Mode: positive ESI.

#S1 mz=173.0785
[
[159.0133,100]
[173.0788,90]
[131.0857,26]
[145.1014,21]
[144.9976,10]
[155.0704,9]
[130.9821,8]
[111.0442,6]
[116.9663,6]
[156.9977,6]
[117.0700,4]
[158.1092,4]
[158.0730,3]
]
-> Best ion formula, uncertain: C6H14NaO4+. Another ion of the same compound would help confirm this. Observed at 1098 s.

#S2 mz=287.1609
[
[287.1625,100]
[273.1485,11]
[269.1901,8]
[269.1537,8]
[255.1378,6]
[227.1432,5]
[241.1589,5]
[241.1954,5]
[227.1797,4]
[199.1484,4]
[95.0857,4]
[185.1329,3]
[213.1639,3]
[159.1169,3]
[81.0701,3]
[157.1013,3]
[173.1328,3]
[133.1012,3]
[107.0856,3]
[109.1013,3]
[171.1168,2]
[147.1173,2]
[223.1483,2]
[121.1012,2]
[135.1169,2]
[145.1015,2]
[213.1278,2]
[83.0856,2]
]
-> Best ion formula, uncertain: C16H24NaO3+. Another ion of the same compound would help confirm this. (p = 0.82). Observed at 1099 s.
Assigned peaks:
m/z 287.1625 precursor
m/z 227.1432 C16H19O+
m/z 213.1639 C16H21+
m/z 213.1278 C15H17O+
m/z 199.1484 C15H19+
m/z 185.1329 C14H17+
m/z 173.1328 C13H17+
m/z 171.1168 C13H15+
m/z 159.1169 C12H15+
m/z 157.1013 C12H13+
m/z 147.1173 C11H15+
m/z 145.1015 C11H13+
m/z 135.1169 C10H15+
m/z 133.1012 C10H13+
m/z 121.1012 C9H13+
m/z 109.1013 C8H13+
m/z 107.0856 C8H11+
m/z 95.0857 C7H11+
m/z 83.0856 C6H11+
m/z 81.0701 C6H9+

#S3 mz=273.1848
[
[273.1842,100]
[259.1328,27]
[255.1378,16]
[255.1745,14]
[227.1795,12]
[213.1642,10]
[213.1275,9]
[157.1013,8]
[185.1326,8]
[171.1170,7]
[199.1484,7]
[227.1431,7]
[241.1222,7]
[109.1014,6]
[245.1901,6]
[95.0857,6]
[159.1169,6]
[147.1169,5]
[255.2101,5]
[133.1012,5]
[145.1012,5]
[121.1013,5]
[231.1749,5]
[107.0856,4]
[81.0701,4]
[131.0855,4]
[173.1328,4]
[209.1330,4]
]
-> Best ion formula, uncertain: C18H25O2+. (p = 0.85). Observed at 1100 s.
Assigned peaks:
m/z 273.1842 precursor
m/z 255.1745 C18H23O+
m/z 245.1901 C17H25O+
m/z 231.1749 C16H23O+
m/z 227.1795 C17H23+
m/z 227.1431 C16H19O+
m/z 213.1642 C16H21+
m/z 213.1275 C15H17O+
m/z 209.1330 C16H17+
m/z 199.1484 C15H19+
m/z 185.1326 C14H17+
m/z 173.1328 C13H17+
m/z 171.1170 C13H15+
m/z 159.1169 C12H15+
m/z 157.1013 C12H13+
m/z 147.1169 C11H15+
m/z 145.1012 C11H13+
m/z 133.1012 C10H13+
m/z 131.0855 C10H11+
m/z 121.1013 C9H13+
m/z 109.1014 C8H13+
m/z 107.0856 C8H11+
m/z 95.0857 C7H11+
m/z 81.0701 C6H9+

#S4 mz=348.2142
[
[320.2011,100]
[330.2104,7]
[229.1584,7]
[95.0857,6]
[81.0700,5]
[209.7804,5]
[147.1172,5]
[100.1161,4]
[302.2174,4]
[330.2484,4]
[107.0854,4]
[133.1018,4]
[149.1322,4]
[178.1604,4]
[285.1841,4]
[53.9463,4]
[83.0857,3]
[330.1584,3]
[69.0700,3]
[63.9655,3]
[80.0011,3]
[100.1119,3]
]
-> By mass alone: 95.0857 C7H11+, 81.0700 C6H9+. Observed at 1100 s.

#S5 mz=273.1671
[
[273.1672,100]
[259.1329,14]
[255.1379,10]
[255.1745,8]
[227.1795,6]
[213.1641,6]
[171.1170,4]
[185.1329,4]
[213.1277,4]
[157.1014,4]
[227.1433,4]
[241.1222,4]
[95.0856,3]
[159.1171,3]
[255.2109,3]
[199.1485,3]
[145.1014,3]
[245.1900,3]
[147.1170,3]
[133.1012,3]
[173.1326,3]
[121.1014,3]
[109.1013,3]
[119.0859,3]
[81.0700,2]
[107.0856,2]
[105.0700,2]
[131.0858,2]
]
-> By mass alone: 173.1326 C13H17+, 171.1170 C13H15+, 159.1171 C12H15+, 157.1014 C12H13+, 147.1170 C11H15+, 145.1014 C11H13+, 133.1012 C10H13+, 131.0858 C10H11+, 121.1014 C9H13+, 119.0859 C9H11+, 109.1013 C8H13+, 107.0856 C8H11+, 105.0700 C8H9+, 95.0856 C7H11+, 81.0700 C6H9+. Observed at 1100 s.

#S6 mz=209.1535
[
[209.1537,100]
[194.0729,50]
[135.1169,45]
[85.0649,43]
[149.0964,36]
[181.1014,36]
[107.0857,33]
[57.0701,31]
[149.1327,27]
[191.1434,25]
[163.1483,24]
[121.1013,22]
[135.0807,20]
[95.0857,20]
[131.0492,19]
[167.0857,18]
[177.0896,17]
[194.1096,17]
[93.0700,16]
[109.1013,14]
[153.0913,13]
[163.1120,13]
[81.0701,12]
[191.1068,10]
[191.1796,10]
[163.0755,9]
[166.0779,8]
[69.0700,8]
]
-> Ion formula C13H21O2+; adduct and structure open. (p = 1.00). Observed at 1101 s.
Assigned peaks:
m/z 209.1537 precursor
m/z 191.1434 C13H19O+
m/z 163.1483 C12H19+
m/z 163.1120 C11H15O+
m/z 153.0913 C9H13O2+
m/z 149.1327 C11H17+
m/z 149.0964 C10H13O+
m/z 135.1169 C10H15+
m/z 135.0807 C9H11O+
m/z 121.1013 C9H13+
m/z 109.1013 C8H13+
m/z 107.0857 C8H11+
m/z 95.0857 C7H11+
m/z 93.0700 C7H9+
m/z 85.0649 C5H9O+
m/z 81.0701 C6H9+
m/z 69.0700 C5H9+
m/z 57.0701 C4H9+

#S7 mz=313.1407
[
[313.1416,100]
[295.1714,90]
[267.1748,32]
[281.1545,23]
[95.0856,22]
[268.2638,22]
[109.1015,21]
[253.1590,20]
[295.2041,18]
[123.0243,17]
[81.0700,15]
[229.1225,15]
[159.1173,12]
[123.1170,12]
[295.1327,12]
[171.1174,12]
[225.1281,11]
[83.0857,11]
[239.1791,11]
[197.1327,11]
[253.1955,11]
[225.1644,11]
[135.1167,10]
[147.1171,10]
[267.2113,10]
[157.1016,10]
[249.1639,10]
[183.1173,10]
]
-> Ion formula C17H22NaO4+; adduct and structure open. Another ion of the same compound would help confirm this. Observed at 1101 s.

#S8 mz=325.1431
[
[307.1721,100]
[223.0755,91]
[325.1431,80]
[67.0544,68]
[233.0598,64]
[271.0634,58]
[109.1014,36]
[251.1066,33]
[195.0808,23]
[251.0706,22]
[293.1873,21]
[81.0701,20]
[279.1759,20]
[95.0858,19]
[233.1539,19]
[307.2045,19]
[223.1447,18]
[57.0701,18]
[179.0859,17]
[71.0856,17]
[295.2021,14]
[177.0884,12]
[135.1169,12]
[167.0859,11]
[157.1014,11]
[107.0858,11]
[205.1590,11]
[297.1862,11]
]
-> Ion formula C20H21O4+; adduct and structure open. This scan alone may not settle the call. (p = 0.91). Observed at 1102 s.
Assigned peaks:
m/z 325.1431 precursor
m/z 251.1066 C17H15O2+
m/z 251.0706 C16H11O3+
m/z 223.0755 C15H11O2+
m/z 195.0808 C14H11O+
m/z 179.0859 C14H11+
m/z 167.0859 C13H11+
m/z 157.1014 C12H13+
m/z 135.1169 C10H15+
m/z 109.1014 C8H13+
m/z 107.0858 C8H11+
m/z 95.0858 C7H11+
m/z 81.0701 C6H9+
m/z 71.0856 C5H11+
m/z 67.0544 C5H7+
m/z 57.0701 C4H9+

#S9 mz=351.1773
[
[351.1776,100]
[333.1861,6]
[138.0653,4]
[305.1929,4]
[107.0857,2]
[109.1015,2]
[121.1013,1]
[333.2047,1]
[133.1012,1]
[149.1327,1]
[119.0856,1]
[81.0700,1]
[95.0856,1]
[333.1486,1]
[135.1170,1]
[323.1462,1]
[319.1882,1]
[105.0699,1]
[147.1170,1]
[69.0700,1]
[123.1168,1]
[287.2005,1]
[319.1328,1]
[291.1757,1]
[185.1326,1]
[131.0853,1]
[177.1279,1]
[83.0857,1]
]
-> Best ion formula, uncertain: C14H27N2O8+. This spectrum alone may not be enough to confirm it. Observed at 1102 s.

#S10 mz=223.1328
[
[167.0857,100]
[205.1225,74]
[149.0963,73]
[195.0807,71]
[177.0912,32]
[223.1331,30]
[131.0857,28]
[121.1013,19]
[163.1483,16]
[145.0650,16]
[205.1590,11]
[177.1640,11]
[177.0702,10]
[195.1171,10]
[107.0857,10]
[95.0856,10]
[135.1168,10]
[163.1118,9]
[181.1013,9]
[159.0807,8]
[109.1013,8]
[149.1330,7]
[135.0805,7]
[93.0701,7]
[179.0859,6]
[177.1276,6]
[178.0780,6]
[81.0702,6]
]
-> Ion formula C13H19O3+; adduct and structure open. (p = 0.99). Observed at 1102 s.
Assigned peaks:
m/z 223.1331 precursor
m/z 205.1225 C13H17O2+
m/z 177.1276 C12H17O+
m/z 177.0912 C11H13O2+
m/z 163.1118 C11H15O+
m/z 159.0807 C11H11O+
m/z 149.1330 C11H17+
m/z 149.0963 C10H13O+
m/z 145.0650 C10H9O+
m/z 135.1168 C10H15+
m/z 135.0805 C9H11O+
m/z 131.0857 C10H11+
m/z 121.1013 C9H13+
m/z 109.1013 C8H13+
m/z 107.0857 C8H11+
m/z 95.0856 C7H11+
m/z 93.0701 C7H9+
m/z 81.0702 C6H9+

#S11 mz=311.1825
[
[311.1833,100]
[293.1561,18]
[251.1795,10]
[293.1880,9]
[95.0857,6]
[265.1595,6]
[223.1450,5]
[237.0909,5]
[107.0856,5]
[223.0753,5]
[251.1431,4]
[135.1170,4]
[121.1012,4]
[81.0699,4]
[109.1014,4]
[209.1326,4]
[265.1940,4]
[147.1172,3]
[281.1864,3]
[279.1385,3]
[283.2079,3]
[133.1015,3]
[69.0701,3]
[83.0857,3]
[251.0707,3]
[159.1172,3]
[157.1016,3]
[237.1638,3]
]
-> By mass alone: 159.1172 C12H15+, 157.1016 C12H13+, 147.1172 C11H15+, 135.1170 C10H15+, 133.1015 C10H13+, 121.1012 C9H13+, 109.1014 C8H13+, 107.0856 C8H11+, 95.0857 C7H11+, 83.0857 C6H11+, 81.0699 C6H9+, 69.0701 C5H9+. Observed at 1103 s.

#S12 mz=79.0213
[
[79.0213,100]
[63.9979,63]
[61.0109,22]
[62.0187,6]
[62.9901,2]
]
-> [M+H]+ of C2H6OS: Dimethyl sulfoxide, C[S+](C)[O-]. (p = 0.90). Observed at 1103 s.
Ranked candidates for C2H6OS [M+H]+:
Dimethyl sulfoxide, C[S+](C)[O-] (90%)
none of these (10%)
Assigned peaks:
m/z 79.0213 precursor
m/z 61.0109 C2H5S+

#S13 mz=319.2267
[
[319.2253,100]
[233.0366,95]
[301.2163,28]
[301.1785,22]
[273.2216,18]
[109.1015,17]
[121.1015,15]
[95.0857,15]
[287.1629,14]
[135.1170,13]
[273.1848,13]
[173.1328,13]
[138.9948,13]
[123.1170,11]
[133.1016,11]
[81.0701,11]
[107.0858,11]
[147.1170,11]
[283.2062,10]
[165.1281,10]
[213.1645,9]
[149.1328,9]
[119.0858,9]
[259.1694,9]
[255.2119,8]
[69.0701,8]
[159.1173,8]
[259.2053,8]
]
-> Precursor loses H2O to 301.2163, 2 H2O to 283.2062, CH2O2 to 273.2216, C2H6O to 273.1848. By mass alone: 173.1328 C13H17+, 165.1281 C11H17O+, 159.1173 C12H15+, 149.1328 C11H17+, 147.1170 C11H15+, 135.1170 C10H15+, 133.1016 C10H13+, 123.1170 C9H15+, 121.1015 C9H13+, 119.0858 C9H11+, 109.1015 C8H13+, 107.0858 C8H11+, 95.0857 C7H11+, 81.0701 C6H9+, 69.0701 C5H9+. Observed at 1104 s.

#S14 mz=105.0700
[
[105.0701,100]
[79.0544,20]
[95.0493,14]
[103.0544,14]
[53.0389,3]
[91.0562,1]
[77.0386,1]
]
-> Ion formula C8H9+; adduct and structure open. Observed at 1105 s.

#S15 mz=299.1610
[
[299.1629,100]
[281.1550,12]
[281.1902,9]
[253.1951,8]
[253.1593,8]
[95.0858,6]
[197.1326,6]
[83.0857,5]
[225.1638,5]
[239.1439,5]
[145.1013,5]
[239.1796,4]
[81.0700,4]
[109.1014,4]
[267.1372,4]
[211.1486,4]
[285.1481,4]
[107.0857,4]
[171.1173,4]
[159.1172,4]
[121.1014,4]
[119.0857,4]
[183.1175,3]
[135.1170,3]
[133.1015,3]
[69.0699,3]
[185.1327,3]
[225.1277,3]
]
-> C17H24NaO3+; most likely C17H24O3 as [M+Na]+. No structure assigned. Another ion of the same compound would help confirm this. (p = 0.73). Observed at 1105 s.
Assigned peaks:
m/z 299.1629 precursor
m/z 267.1372 C16H20NaO2+
m/z 239.1439 C17H19O+
m/z 225.1638 C17H21+
m/z 225.1277 C16H17O+
m/z 211.1486 C16H19+
m/z 197.1326 C15H17+
m/z 185.1327 C14H17+
m/z 183.1175 C14H15+
m/z 171.1173 C13H15+
m/z 159.1172 C12H15+
m/z 145.1013 C11H13+
m/z 135.1170 C10H15+
m/z 133.1015 C10H13+
m/z 121.1014 C9H13+
m/z 119.0857 C9H11+
m/z 109.1014 C8H13+
m/z 107.0857 C8H11+
m/z 95.0858 C7H11+
m/z 83.0857 C6H11+
m/z 81.0700 C6H9+
m/z 69.0699 C5H9+

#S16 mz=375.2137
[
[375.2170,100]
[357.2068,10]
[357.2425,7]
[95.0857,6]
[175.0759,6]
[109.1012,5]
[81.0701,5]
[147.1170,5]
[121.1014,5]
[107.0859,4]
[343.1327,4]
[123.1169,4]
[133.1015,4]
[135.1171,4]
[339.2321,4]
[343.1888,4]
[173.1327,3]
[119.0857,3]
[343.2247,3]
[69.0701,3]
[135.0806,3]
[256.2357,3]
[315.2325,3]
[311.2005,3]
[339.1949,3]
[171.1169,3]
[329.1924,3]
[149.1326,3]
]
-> Best ion formula, uncertain: C20H32NaO5+. (p = 0.86). Observed at 1105 s.
Ranked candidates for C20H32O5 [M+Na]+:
Thromboxane A2, CCCCCC(O)C=CC1OC2CC(O2)C1CC=CCCCC(=O)O (10%)
none of these (90%)
Assigned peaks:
m/z 375.2170 precursor
m/z 343.1888 C19H28NaO4+
m/z 175.0759 C11H11O2+
m/z 173.1327 C13H17+
m/z 171.1169 C13H15+
m/z 149.1326 C11H17+
m/z 147.1170 C11H15+
m/z 135.1171 C10H15+
m/z 135.0806 C9H11O+
m/z 133.1015 C10H13+
m/z 123.1169 C9H15+
m/z 121.1014 C9H13+
m/z 119.0857 C9H11+
m/z 109.1012 C8H13+
m/z 107.0859 C8H11+
m/z 95.0857 C7H11+
m/z 81.0701 C6H9+
m/z 69.0701 C5H9+

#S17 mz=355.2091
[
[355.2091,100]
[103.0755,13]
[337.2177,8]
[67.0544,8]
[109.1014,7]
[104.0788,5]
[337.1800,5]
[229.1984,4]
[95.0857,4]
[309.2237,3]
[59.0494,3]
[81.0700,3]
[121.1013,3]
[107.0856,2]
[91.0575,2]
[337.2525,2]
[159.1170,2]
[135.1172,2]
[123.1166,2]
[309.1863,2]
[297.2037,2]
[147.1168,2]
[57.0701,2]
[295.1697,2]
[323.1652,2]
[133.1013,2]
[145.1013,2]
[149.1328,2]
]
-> By mass alone: 159.1170 C12H15+, 149.1328 C11H17+, 147.1168 C11H15+, 145.1013 C11H13+, 135.1172 C10H15+, 133.1013 C10H13+, 123.1166 C9H15+, 121.1013 C9H13+, 109.1014 C8H13+, 107.0856 C8H11+, 103.0755 C5H11O2+, 95.0857 C7H11+, 81.0700 C6H9+, 67.0544 C5H7+, 59.0494 C3H7O+, 57.0701 C4H9+. Observed at 1107 s.

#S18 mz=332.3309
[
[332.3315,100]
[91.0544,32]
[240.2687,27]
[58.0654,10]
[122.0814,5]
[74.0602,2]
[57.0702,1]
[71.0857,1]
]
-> [M]+ of C23H42N; probably Benzyl-dimethyl-tetradecylammonium, CCCCCCCCCCCCCC[N+](C)(C)Cc1ccccc1 or a near isomer. Class: Benzene and substituted derivatives. (p = 0.83). Observed at 1107 s.
Ranked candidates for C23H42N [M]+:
Benzyl-dimethyl-tetradecylammonium, CCCCCCCCCCCCCC[N+](C)(C)Cc1ccccc1 (83%)
none of these (17%)
Assigned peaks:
m/z 332.3315 precursor
m/z 240.2687 C16H34N+
m/z 91.0544 C7H7+
m/z 58.0654 C3H8N+

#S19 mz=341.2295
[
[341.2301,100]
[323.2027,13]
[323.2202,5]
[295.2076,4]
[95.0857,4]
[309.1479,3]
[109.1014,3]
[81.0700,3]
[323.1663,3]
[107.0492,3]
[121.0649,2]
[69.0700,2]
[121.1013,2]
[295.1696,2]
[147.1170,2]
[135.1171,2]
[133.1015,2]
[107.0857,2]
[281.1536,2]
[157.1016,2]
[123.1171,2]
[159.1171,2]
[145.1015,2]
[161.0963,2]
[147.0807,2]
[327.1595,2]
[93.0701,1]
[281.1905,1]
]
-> Precursor loses H2O to 323.2202. By mass alone: 159.1171 C12H15+, 157.1016 C12H13+, 147.1170 C11H15+, 145.1015 C11H13+, 135.1171 C10H15+, 133.1015 C10H13+, 123.1171 C9H15+, 121.1013 C9H13+, 121.0649 C8H9O+, 109.1014 C8H13+, 107.0857 C8H11+, 95.0857 C7H11+, 93.0701 C7H9+, 81.0700 C6H9+, 69.0700 C5H9+. Observed at 1108 s.

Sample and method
Acquired on: Q Exactive HF
Study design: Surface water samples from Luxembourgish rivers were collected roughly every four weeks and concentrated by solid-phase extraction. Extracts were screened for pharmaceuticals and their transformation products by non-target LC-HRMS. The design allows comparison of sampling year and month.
Setting: river, Luxembourg monitoring
Method: LC-HRMS Q Exactive HF, positive mode
Extract: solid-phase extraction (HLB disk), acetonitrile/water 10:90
Material: river surface water
Study: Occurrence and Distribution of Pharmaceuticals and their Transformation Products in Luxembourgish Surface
